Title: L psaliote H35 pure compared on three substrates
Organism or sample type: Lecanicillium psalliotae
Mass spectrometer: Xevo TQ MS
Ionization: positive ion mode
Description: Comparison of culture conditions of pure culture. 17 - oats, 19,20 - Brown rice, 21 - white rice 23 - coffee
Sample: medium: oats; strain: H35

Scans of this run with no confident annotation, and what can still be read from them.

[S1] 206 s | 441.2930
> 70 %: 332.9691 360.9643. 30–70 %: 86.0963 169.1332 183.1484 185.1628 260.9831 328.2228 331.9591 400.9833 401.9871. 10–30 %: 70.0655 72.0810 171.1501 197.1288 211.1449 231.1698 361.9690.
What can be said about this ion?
Low-mass fragments fit 171.1501 C9H19N2O+, 86.0963 C5H12N+, 72.0810 C4H10N+, 70.0655 C4H8N+. Often a marker: 86.0963 (leucine or isoleucine immonium), 70.0655 (proline immonium); isomers are possible.

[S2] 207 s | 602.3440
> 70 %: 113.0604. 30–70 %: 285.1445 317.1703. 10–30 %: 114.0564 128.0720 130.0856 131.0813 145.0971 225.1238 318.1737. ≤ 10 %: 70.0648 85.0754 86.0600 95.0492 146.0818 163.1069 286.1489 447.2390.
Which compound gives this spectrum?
Low-mass fragments fit 145.0971 C6H13N2O2+, 131.0813 C5H11N2O2+, 113.0604 C6H9O2+, 95.0492 C6H7O+, 86.0600 C4H8NO+, 70.0648 C4H8N+.

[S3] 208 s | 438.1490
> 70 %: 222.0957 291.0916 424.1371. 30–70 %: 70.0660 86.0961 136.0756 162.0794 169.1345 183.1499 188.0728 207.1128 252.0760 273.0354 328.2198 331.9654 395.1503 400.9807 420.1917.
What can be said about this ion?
Low-mass fragments fit 169.1345 C9H17N2O+, 86.0961 C5H12N+, 70.0660 C4H8N+. Often a marker: 86.0961 (leucine or isoleucine immonium), 70.0660 (proline immonium); isomers are possible.

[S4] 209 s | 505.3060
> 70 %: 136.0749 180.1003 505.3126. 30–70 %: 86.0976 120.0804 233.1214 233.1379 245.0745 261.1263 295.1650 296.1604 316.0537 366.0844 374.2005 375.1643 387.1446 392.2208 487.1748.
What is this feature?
Low-mass fragments fit 120.0804 C8H10N+. Often a marker: 120.0804 (phenylalanine immonium); isomers are possible.

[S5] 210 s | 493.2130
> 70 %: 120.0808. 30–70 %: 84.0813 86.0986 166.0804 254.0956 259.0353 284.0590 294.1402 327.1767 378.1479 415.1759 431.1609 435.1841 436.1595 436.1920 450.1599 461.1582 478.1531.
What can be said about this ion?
Low-mass fragments fit 120.0808 C8H10N+, 84.0813 C5H10N+. Often a marker: 120.0808 (phenylalanine immonium), 84.0813 (lysine or pipecolate immonium); isomers are possible.

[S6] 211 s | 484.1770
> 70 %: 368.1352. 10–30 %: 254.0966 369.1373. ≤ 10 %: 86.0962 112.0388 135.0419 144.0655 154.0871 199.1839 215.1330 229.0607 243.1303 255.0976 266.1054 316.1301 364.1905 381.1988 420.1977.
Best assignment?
Low-mass fragments fit 144.0655 C6H10NO3+, 86.0962 C5H12N+.

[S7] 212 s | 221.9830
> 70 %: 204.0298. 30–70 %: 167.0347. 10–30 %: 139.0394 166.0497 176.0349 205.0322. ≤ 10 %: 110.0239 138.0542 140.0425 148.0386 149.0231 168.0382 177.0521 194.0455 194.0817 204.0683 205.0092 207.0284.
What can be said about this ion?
Unassigned.

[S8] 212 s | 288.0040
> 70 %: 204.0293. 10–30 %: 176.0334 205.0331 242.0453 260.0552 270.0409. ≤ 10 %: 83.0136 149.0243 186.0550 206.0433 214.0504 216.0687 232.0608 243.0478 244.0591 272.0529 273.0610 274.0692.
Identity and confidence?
Ion formula probably C11H8NNaO5P+.

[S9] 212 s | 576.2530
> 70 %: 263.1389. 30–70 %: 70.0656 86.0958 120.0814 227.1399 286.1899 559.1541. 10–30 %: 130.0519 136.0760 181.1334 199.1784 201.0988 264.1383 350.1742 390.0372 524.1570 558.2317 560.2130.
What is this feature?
Low-mass fragments fit 136.0760 C8H10NO+, 120.0814 C8H10N+, 70.0656 C4H8N+. Often a marker: 136.0760 (tyrosine immonium), 120.0814 (phenylalanine immonium), 70.0656 (proline immonium); isomers are possible.

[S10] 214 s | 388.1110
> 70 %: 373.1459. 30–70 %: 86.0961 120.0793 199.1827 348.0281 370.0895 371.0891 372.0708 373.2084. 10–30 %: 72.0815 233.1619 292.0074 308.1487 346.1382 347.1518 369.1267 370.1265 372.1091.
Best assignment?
Low-mass fragments fit 86.0961 C5H12N+, 72.0815 C4H10N+. Often a marker: 86.0961 (leucine or isoleucine immonium); isomers are possible.

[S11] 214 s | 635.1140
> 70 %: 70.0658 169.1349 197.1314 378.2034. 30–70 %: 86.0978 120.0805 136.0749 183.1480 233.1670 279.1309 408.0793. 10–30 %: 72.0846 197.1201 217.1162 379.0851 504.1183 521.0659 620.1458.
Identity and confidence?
Low-mass fragments fit 120.0805 C8H10N+, 70.0658 C4H8N+. Often a marker: 120.0805 (phenylalanine immonium), 70.0658 (proline immonium); isomers are possible.

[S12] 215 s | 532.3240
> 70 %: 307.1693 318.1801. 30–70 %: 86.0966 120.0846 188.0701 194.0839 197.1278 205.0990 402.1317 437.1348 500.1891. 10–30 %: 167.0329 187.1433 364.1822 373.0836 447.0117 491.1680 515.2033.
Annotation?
Low-mass fragments fit 86.0966 C5H12N+. Often a marker: 86.0966 (leucine or isoleucine immonium); isomers are possible.

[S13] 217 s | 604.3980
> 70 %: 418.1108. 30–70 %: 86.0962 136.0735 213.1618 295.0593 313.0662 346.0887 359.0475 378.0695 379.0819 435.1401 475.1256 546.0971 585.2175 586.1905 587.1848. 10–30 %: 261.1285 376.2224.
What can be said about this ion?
Low-mass fragments fit 86.0962 C5H12N+. Often a marker: 86.0962 (leucine or isoleucine immonium); isomers are possible.

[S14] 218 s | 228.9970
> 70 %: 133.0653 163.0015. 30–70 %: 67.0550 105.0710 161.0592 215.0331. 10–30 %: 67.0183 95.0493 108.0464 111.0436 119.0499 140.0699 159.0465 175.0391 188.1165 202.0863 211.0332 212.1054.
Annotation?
Low-mass fragments fit 67.0183 C4H3O+.

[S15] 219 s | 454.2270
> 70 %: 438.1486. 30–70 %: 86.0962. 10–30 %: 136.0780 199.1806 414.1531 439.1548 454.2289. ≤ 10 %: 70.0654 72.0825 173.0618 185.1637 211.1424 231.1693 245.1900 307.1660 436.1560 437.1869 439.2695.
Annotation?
Low-mass fragments fit 86.0962 C5H12N+, 70.0654 C4H8N+. Often a marker: 86.0962 (leucine or isoleucine immonium); isomers are possible.
